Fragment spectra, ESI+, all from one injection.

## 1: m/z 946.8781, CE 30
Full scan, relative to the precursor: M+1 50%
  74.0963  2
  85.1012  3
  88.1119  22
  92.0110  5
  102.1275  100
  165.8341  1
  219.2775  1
Ion formula probably C60H116NO6+. (p = 0.83). RT = 26.0 min

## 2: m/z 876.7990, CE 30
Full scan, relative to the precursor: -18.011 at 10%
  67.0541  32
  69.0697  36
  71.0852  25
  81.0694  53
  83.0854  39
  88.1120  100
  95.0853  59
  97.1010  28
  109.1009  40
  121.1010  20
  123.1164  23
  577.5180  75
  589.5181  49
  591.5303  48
Ion formula probably C55H106NO6+. Likely class: Glycerolipids. (p = 0.86). RT = 25.9 min.
Annotated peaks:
- 67.0541 C5H7+
- 69.0697 C5H9+
- 71.0852 C5H11+
- 81.0694 C6H9+
- 83.0854 C6H11+
- 95.0853 C7H11+
- 97.1010 C7H13+
- 109.1009 C8H13+
- 121.1010 C9H13+
- 123.1164 C9H15+
- 577.5180 C37H69O4+
- 589.5181 C38H69O4+

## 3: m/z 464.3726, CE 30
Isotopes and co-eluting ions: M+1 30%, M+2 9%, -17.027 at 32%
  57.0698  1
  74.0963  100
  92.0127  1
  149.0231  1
Ion formula probably C28H50NO4+. (p = 0.78). RT = 26.0 min.
Annotated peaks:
- 74.0963 C4H12N+

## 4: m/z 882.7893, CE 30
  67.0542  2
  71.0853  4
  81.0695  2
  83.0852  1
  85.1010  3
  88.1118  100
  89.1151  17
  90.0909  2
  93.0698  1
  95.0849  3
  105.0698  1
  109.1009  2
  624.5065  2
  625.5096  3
Ion formula C57H104NO5+; adduct and structure open. Likely class: Glycerolipids. This scan alone may not settle the call. (p = 0.95) The spectrum may be mixed. RT = 25.9 min

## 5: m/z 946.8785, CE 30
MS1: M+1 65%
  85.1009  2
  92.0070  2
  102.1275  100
Ion formula probably C60H116NO6+. Likely class: Glycerolipids. (p = 0.81). RT = 25.9 min

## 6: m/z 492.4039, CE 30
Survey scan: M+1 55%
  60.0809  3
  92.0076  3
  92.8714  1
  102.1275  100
Ion formula probably C30H54NO4+. (p = 0.82). RT = 25.9 min.
Annotated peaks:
- 102.1275 C6H16N+

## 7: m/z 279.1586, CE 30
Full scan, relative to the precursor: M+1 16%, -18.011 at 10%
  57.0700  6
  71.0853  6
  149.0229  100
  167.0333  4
[M+H]+ of C16H22O4; best candidate, uncertain: MEHP, CCCCC(CC)COC(=O)c1ccccc1C(=O)O. Likely class: Benzene and substituted derivatives. (p = 0.67). RT = 26.0 min.
Structure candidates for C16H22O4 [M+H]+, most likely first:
- MEHP, CCCCC(CC)COC(=O)c1ccccc1C(=O)O 67%
- Octyl hydrogen phthalate, CCCCCCCCOC(=O)c1ccccc1C(=O)O 4%
- other 29%
Annotated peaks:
- 57.0700 C4H9+
- 71.0853 C5H11+
- 149.0229 C8H5O3+
- 167.0333 C8H7O4+

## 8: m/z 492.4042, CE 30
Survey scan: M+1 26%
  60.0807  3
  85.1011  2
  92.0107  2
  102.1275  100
Ion formula probably C30H54NO4+. (p = 0.81). RT = 26.0 min

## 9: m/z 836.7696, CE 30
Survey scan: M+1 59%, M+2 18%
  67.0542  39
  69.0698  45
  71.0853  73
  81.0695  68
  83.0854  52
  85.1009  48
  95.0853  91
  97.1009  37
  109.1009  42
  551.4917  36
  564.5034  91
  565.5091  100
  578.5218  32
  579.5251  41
Ion formula C52H102NO6+; adduct and structure open. RT = 25.9 min

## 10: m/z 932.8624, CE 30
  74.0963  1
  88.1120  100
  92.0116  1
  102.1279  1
Ion formula probably C59H114NO6+. (p = 0.83). RT = 25.9 min

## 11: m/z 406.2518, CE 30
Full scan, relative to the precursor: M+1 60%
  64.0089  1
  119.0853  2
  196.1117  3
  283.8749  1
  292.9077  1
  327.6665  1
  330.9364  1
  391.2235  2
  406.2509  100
Ion formula C30H32N+; adduct and structure open. This scan alone may not settle the call. RT = 25.9 min

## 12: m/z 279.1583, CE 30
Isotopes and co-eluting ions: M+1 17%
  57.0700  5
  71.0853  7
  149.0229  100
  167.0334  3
[M+H]+ of C16H22O4; best candidate, uncertain: MEHP, CCCCC(CC)COC(=O)c1ccccc1C(=O)O. Likely class: Benzene and substituted derivatives. (p = 0.66). RT = 25.9 min.
Structure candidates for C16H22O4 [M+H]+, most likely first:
- MEHP, CCCCC(CC)COC(=O)c1ccccc1C(=O)O 66%
- Octyl hydrogen phthalate, CCCCCCCCOC(=O)c1ccccc1C(=O)O 4%
- other 30%
Annotated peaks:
- 57.0700 C4H9+
- 71.0853 C5H11+
- 149.0229 C8H5O3+

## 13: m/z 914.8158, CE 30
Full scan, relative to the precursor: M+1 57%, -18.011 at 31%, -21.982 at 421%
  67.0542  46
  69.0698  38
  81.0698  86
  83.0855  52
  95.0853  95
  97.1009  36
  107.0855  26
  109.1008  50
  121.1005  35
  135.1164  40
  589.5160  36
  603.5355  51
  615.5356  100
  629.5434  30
Ion formula C58H108NO6+; adduct and structure open. Likely class: Glycerolipids. (p = 0.99). RT = 25.8 min.
Annotated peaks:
- 67.0542 C5H7+
- 69.0698 C5H9+
- 81.0698 C6H9+
- 83.0855 C6H11+
- 95.0853 C7H11+
- 97.1009 C7H13+
- 107.0855 C8H11+
- 109.1008 C8H13+
- 121.1005 C9H13+
- 135.1164 C10H15+
- 589.5160 C38H69O4+

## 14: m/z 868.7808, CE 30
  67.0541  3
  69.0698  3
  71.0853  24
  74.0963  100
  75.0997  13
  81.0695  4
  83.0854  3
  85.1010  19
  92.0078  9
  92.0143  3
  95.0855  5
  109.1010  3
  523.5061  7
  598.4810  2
By mass alone: 85.1010 C6H13+, 74.0963 C4H12N+, 71.0853 C5H11+. No confident formula. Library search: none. The spectrum may be mixed. RT = 26.0 min

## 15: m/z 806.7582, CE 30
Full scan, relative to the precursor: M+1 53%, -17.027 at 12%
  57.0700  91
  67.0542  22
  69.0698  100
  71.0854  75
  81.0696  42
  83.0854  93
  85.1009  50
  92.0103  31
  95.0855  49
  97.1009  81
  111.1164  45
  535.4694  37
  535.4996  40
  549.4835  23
Ion C51H100NO5+, likely [M+NH4]+ of C51H96O5; structure open. Likely class: Glycerolipids. (p = 0.89). RT = 25.8 min.
Annotated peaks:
- 57.0700 C4H9+
- 67.0542 C5H7+
- 69.0698 C5H9+
- 71.0854 C5H11+
- 81.0696 C6H9+
- 83.0854 C6H11+
- 85.1009 C6H13+
- 95.0855 C7H11+
- 97.1009 C7H13+
- 111.1164 C8H15+
- 535.4694 C34H63O4+

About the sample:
Organism: Mus musculus
Acquired on: Thermo Q Exactive Orbitrap
Strain: 3T3-L1
Treatment: odd-chain fatty acid mix (FA 15:0, FA 17:0)
Genotype: wild type
Material: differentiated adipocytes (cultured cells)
Dose: 100 uM
Time: 96 h
Project: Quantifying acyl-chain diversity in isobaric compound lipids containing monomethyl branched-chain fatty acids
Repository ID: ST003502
